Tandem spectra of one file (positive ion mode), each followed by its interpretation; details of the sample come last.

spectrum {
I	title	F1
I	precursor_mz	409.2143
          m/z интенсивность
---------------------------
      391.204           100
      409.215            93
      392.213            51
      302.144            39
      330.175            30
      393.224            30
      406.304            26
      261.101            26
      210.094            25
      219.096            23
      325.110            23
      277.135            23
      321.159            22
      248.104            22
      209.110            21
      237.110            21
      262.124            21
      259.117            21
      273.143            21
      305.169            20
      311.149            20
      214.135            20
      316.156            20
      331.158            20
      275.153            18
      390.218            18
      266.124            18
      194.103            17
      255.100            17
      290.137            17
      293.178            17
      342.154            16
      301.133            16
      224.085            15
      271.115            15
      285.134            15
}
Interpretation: Precursor loses H2O to 391.204. Tentative formulas, best first: C21H33N2O4S+ 0.19. Retention 202 s.

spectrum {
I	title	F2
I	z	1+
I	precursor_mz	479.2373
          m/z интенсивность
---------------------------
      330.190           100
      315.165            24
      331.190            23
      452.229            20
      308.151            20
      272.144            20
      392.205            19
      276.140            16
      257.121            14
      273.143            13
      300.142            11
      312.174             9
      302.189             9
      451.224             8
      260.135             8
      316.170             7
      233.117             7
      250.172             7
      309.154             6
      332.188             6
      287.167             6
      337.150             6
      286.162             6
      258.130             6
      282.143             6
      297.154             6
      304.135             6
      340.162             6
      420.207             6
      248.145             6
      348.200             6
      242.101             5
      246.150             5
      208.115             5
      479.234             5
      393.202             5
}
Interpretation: Tentative formulas, best first: C28H35N2O3S+ 0.17. Retention 188 s.

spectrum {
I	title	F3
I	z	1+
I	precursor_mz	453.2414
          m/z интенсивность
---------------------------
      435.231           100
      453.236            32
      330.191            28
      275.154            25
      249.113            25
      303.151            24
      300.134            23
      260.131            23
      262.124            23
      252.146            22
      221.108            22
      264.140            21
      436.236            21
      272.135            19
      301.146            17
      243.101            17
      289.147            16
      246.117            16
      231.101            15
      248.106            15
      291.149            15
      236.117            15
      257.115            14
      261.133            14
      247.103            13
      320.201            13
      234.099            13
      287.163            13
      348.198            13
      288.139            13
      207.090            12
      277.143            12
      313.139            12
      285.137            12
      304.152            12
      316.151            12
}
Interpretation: Precursor loses H2O to 435.231. Tentative formulas, best first: C26H33N2O5+ 0.48. Retention 193 s.

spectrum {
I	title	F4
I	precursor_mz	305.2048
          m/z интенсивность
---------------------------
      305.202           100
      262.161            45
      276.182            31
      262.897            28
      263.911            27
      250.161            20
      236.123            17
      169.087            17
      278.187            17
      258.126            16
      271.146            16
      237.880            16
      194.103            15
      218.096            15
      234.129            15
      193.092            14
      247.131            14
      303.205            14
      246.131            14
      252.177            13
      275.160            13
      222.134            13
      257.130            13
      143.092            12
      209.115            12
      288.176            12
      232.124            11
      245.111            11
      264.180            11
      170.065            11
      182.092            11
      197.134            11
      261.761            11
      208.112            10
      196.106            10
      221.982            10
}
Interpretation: Precursor loses NH3 to 288.176, C3H9N to 246.131. Retention 145 s.

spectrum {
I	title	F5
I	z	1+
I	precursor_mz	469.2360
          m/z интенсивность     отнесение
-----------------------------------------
      451.225           100 C26H31N2O5+ (loss of H2O)
      469.232            59 C26H33N2O6+ precursor
      393.193            34
      452.227            28
      264.145            13  C11H22NO6+
      394.197            11
      378.171             7 C23H24NO4+ (loss of C3H9NO2)
      392.190             7
      250.124             6   C17H16NO+
      365.203             6
      346.182             6 C23H24NO2+ (loss of C3H9NO4)
      318.191             5
      214.130             5
      267.158             5   C15H23O4+
      295.159             5
      467.258             5
      251.131             4
      266.163             4
      236.145             4
      278.166             4
      336.198             4
      248.152             4
      453.231             4
      350.177             4
      374.181             4
      265.147             3
      292.150             3
      332.165             3
      277.141             3
      294.178             3
      364.192             3
      363.207             3
      293.152             3
      379.183             3
      234.090             3
      328.167             3
}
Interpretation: Tentative composition C26H33N2O6+. This scan alone may not settle the call. Estimated probability 0.73. Retention 197 s.

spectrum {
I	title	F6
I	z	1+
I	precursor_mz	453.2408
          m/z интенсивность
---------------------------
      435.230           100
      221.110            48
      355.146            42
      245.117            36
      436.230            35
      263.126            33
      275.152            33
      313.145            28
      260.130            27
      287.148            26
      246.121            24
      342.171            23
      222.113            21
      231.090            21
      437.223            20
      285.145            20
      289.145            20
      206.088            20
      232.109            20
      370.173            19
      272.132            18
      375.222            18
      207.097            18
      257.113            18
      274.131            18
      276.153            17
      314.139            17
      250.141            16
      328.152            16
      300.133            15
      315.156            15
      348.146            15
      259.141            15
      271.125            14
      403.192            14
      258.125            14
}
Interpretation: Precursor loses H2O to 435.230. Tentative formulas, best first: C23H37N2O5S+ 0.15. Retention 205 s.

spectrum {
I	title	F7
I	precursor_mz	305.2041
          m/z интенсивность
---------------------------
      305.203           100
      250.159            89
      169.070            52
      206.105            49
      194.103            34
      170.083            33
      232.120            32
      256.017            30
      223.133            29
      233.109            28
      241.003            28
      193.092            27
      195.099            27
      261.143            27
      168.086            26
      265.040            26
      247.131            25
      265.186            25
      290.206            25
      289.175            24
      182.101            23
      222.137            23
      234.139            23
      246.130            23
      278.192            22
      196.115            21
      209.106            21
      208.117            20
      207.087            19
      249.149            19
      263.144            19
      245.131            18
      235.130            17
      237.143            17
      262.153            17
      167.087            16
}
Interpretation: Precursor loses HCN to 278.192, C3H9N to 246.130. Retention 153 s.

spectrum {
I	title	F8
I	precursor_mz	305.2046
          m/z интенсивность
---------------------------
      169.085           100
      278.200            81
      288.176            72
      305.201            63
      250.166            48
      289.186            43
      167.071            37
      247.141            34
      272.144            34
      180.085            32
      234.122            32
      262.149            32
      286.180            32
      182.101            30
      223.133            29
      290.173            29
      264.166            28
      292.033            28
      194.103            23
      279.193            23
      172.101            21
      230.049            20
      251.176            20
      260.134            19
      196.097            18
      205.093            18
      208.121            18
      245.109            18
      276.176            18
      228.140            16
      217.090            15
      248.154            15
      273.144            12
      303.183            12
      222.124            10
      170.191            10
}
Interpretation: Precursor loses NH3 to 288.176. Retention 155 s.

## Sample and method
MS platform: microQTOF
Run type: standard
Material: Ambiguine D isonitrile
Method: microQTOF
Project: Freshwater Cyanobacteria Standards University of Hawaii at Manoa
